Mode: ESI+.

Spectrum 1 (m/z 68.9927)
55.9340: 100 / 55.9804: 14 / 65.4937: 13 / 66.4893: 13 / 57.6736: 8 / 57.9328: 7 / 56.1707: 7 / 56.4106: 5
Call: Reads as inorganic or metal-containing ion. Observed at 1660 s.

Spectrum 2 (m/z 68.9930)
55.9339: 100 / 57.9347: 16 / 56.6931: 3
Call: Reads as inorganic or metal-containing ion. This scan alone may not settle the call. Observed at 1661 s.

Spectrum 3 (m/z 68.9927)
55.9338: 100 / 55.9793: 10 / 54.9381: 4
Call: Reads as inorganic or metal-containing ion. This scan alone may not settle the call. Observed at 1661 s.

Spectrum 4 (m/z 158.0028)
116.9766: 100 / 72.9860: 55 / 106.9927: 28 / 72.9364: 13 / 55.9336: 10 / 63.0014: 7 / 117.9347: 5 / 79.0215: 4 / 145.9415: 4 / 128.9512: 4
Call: Reads as inorganic or metal-containing ion. Observed at 1665 s.

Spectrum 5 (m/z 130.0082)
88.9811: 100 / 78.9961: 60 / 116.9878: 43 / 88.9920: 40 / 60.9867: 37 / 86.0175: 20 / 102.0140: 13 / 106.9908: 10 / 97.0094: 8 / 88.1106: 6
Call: Precursor loses CO to 102.0140, CO2 to 86.0175. No confident formula. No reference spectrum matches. Observed at 1667 s.

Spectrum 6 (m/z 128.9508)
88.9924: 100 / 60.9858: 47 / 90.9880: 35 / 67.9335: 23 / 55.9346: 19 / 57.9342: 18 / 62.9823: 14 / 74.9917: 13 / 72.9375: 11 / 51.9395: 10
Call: Reads as inorganic or metal-containing ion. Observed at 1669 s.

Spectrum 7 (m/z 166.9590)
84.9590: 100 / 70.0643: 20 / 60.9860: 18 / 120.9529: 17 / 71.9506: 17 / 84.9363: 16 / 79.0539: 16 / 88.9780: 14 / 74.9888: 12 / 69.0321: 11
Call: Reads as inorganic or metal-containing ion. Observed at 1669 s.

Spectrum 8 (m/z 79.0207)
63.9973: 100 / 79.0209: 58 "precursor" / 61.0099: 11 "C2H5S+ (H2O lost)" / 62.0183: 10 / 62.9899: 5 "CH3OS+ (CH4 lost)" / 46.9942: 3 / 64.9990: 3 / 48.9732: 3
Call: Likely Dimethyl sulfoxide, C[S+](C)[O-] (C2H6OS, [M+H]+). Observed at 1670 s.
Ranked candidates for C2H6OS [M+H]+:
Dimethyl sulfoxide, C[S+](C)[O-], p=0.78
other, p=0.22

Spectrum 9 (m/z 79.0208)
63.9972: 100 / 79.0206: 61 "precursor" / 61.0099: 18 "C2H5S+ (H2O lost)" / 62.0178: 13 / 62.9893: 5 "CH3OS+ (CH4 lost)" / 46.9939: 5
Call: Likely Dimethyl sulfoxide, C[S+](C)[O-] (C2H6OS, [M+H]+). Observed at 1670 s.
Ranked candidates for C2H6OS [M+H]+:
Dimethyl sulfoxide, C[S+](C)[O-], p=0.78
other, p=0.22

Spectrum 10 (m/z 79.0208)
63.9972: 100 / 79.0210: 62 "precursor" / 61.0103: 15 "C2H5S+ (H2O lost)" / 62.9896: 10 "CH3OS+ (CH4 lost)" / 62.0171: 9 / 48.9730: 6 / 65.4781: 6 / 46.9944: 5 "CH3S+ (CH4O lost)"
Call: Likely Dimethyl sulfoxide, C[S+](C)[O-] (C2H6OS, [M+H]+). Observed at 1671 s.
Ranked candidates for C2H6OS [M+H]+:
Dimethyl sulfoxide, C[S+](C)[O-], p=0.78
other, p=0.22

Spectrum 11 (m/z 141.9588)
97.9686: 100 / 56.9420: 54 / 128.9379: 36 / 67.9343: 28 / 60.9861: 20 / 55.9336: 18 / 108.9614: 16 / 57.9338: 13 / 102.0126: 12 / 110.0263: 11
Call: Reads as inorganic or metal-containing ion. Observed at 1672 s.

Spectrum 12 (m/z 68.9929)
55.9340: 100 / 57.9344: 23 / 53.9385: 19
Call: Reads as inorganic or metal-containing ion. Observed at 1672 s.

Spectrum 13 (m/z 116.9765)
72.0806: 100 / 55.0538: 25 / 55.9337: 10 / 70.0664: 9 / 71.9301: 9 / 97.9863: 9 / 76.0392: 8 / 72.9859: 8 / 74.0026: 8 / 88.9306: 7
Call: Reads as inorganic or metal-containing ion. This scan alone may not settle the call. Observed at 1674 s.

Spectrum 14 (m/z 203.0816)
185.0707: 100 "C11H9N2O+ (H2O lost)" / 203.0820: 30 "precursor" / 186.0739: 16 / 129.0454: 16 "C8H5N2+ (C3H6O2 lost)" / 77.0384: 11 "C6H5+ (C5H6N2O2 lost)" / 105.0458: 9 "C6H5N2+ (C5H6O2 lost)" / 155.0605: 8 "C10H7N2+ (CH4O2 lost)" / 65.0392: 7 "C5H5+ (C6H6N2O2 lost)" / 157.0749: 7 / 140.0492: 6 "C10H6N+ (CH5NO2 lost)"
Call: Likely Vasicinone, O=c1c2ccccc2nc2n1CCC2O or a close isomer (C11H10N2O2, [M+H]+). Likely class: Diazanaphthalenes. Observed at 1678 s.
Ranked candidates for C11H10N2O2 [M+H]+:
Vasicinone, O=c1c2ccccc2nc2n1CCC2O, p=0.42
other, p=0.58

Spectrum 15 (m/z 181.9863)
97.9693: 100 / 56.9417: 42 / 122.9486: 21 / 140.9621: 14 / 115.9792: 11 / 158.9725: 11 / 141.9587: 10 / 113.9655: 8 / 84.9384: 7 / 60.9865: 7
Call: Reads as inorganic or metal-containing ion. Observed at 1679 s.

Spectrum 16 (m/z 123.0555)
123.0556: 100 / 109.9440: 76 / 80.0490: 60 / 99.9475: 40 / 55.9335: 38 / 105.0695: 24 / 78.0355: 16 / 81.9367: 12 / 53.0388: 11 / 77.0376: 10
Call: Ion formula C6H7N2O+; adduct and structure open. Some main peaks are unassigned, so the spectrum may be mixed. Observed at 1684 s.

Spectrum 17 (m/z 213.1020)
213.1032: 100 "precursor" / 169.0759: 94 "C11H9N2+ (C2H4O lost)" / 170.0833: 53 "C11H10N2+•" / 198.0798: 27 "C12H10N2O+•" / 90.9037: 15 / 98.0627: 12 / 128.0296: 12 / 131.0355: 11 / 150.9628: 10 / 168.0680: 10 "C11H8N2+•"
Call: [M+H]+ of C13H12N2O; best candidate, uncertain: Harmine, COc1ccc2c(c1)[nH]c1c(C)nccc12. This scan alone may not settle the call. Observed at 1691 s.
Ranked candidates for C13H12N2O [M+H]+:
Harmine, COc1ccc2c(c1)[nH]c1c(C)nccc12, p=0.54
6-Methoxyharman, COc1ccc2[nH]c3c(C)nccc3c2c1, p=0.19
7-methoxy-1-methyl-2H-pyrido[3,4-b]indole, COc1ccc2c3cc[nH]c(C)c-3nc2c1, p=0.04
other, p=0.23

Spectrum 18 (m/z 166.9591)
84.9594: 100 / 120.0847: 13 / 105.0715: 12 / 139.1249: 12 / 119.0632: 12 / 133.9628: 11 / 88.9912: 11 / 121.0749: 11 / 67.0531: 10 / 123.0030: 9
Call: Reads as inorganic or metal-containing ion. This scan alone may not settle the call. Observed at 1692 s.

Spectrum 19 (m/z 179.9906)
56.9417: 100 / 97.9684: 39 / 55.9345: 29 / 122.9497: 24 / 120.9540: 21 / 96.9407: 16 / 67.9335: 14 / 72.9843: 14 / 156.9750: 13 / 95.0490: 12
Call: Reads as inorganic or metal-containing ion. Observed at 1694 s.

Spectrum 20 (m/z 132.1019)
86.0961: 100 "C5H12N+ (CH2O2 lost)" / 62.9819: 20 / 118.9825: 16 / 88.0141: 9 / 90.9796: 9 / 80.9931: 7 / 87.1006: 7 / 90.9872: 6 / 72.9373: 6 / 58.9866: 5
Call: [M+H]+ of C6H13NO2; a weak lead is Leucine, CC(C)CC(N)C(=O)O or something close to it. Likely class: Carboxylic acids and derivatives. Observed at 1695 s.
Ranked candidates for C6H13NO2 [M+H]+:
Leucine, CC(C)CC(N)C(=O)O, p=0.61
Isoleucine, CCC(C)C(N)C(=O)O, p=0.12
other, p=0.27

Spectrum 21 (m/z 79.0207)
63.9971: 100 / 79.0207: 49 "precursor" / 61.0102: 16 "C2H5S+ (H2O lost)" / 62.0180: 10 / 46.9947: 5 "CH3S+ (CH4O lost)" / 62.9889: 5 / 48.9732: 4
Call: Likely Dimethyl sulfoxide, C[S+](C)[O-] (C2H6OS, [M+H]+). Observed at 1696 s.
Ranked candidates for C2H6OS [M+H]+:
Dimethyl sulfoxide, C[S+](C)[O-], p=0.78
other, p=0.22

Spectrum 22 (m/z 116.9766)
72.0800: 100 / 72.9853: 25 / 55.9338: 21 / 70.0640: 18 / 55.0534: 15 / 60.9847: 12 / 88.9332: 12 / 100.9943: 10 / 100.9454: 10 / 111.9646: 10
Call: No confident formula. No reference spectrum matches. Observed at 1700 s.

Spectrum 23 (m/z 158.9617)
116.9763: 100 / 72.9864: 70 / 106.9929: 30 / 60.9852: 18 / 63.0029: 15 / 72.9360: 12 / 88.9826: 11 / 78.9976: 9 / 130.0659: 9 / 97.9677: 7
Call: Reads as inorganic or metal-containing ion. Observed at 1702 s.

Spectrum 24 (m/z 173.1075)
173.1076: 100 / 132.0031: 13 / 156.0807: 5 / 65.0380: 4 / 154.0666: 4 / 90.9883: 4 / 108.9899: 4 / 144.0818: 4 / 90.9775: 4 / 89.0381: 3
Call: Tentative composition C11H13N2+. Observed at 1702 s.

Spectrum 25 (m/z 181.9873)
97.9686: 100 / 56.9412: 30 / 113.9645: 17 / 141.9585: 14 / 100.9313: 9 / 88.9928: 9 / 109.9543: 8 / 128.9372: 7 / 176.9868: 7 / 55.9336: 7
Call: Reads as inorganic or metal-containing ion. Observed at 1704 s.

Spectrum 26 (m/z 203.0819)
185.0705: 100 "C11H9N2O+ (H2O lost)" / 203.0813: 28 "precursor" / 77.0383: 14 "C6H5+ (C5H6N2O2 lost)" / 90.0450: 11 / 103.0409: 9 / 186.0767: 9 / 82.0133: 8 / 130.0482: 7 / 102.0445: 7 / 130.0652: 7 "C9H8N+ (C2H3NO2 lost)"
Call: [M+H]+ of C11H10N2O2; best candidate, uncertain: Vasicinone, O=c1c2ccccc2nc2n1CCC2O. Likely class: Diazanaphthalenes. Observed at 1717 s.
Ranked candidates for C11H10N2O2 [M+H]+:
Vasicinone, O=c1c2ccccc2nc2n1CCC2O, p=0.58
other, p=0.42

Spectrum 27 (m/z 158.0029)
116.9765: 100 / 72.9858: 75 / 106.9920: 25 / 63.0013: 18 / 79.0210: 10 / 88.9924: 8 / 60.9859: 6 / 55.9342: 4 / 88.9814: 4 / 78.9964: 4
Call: Reads as inorganic or metal-containing ion. Observed at 1717 s.

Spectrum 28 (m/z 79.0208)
63.9971: 100 / 79.0208: 56 "precursor" / 61.0103: 12 "C2H5S+ (H2O lost)" / 62.9890: 7 "CH3OS+ (CH4 lost)" / 62.0173: 5 / 46.9939: 4
Call: Likely Dimethyl sulfoxide, C[S+](C)[O-] (C2H6OS, [M+H]+). Observed at 1722 s.
Ranked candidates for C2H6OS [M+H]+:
Dimethyl sulfoxide, C[S+](C)[O-], p=0.78
other, p=0.22

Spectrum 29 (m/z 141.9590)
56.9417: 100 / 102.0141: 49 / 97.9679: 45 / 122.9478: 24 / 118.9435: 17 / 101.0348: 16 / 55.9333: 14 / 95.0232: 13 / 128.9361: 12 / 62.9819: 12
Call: Reads as inorganic or metal-containing ion. Observed at 1725 s.

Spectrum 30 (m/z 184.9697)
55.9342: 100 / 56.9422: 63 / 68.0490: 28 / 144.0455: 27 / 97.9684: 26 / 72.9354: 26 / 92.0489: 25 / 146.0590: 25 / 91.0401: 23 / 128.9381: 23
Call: No confident formula. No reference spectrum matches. Observed at 1726 s.

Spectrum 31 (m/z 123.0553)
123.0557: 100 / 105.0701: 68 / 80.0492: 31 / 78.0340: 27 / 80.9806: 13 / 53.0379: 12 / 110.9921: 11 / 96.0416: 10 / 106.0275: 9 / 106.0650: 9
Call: Ion formula C6H7N2O+; adduct and structure open. This scan alone may not settle the call. Observed at 1731 s.

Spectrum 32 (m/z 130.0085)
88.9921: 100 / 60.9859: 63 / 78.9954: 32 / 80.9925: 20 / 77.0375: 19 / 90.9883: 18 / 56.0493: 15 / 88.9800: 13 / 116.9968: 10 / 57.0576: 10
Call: No confident formula. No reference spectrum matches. Observed at 1732 s.

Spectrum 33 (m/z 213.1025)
213.1018: 100 "precursor" / 169.0766: 56 "C11H9N2+ (C2H4O lost)" / 170.0833: 53 "C11H10N2+•" / 198.0787: 32 "C12H10N2O+•" / 97.0655: 13 "C6H9O+ (C7H4N2 lost)" / 150.9645: 13 / 125.9886: 11 / 84.9599: 10 / 141.0543: 9 / 156.0634: 9
Call: [M+H]+ of C13H12N2O; best candidate, uncertain: Harmine, COc1ccc2c(c1)[nH]c1c(C)nccc12. Observed at 1732 s.
Ranked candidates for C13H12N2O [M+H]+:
Harmine, COc1ccc2c(c1)[nH]c1c(C)nccc12, p=0.58
6-Methoxyharman, COc1ccc2[nH]c3c(C)nccc3c2c1, p=0.09
other, p=0.33

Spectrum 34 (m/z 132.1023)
86.0960: 100 "C5H12N+ (CH2O2 lost)" / 67.9738: 12 / 56.0496: 10 "C3H6N+ (C3H8O2 lost)" / 89.9386: 10 / 45.9788: 9 / 90.9863: 9 / 104.9990: 9 / 72.0792: 8 / 69.0696: 8 "C5H9+ (CH5NO2 lost)" / 72.9352: 7
Call: Likely formula C6H13NO2 ([M+H]+, ion C6H14NO2+). Likely class: Carboxylic acids and derivatives. Observed at 1734 s.
Ranked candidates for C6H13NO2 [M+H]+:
Isoleucine, CCC(C)C(N)C(=O)O, p=0.19
Leucine, CC(C)CC(N)C(=O)O, p=0.07
other, p=0.74

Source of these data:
Sample origin: Pseudomonas aeruginosa
Instrument: timsTOF Pro
Sample: medium: LB medium; material: bacterial cell pellet; extract: methanol; method: reversed-phase C18 LC-MS, ESI positive, timsTOF Pro; time: grown to OD600 about 2; strain: isolate ZG8038581181
Title: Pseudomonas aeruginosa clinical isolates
Tags: Pseudomonas aeruginosa
Repository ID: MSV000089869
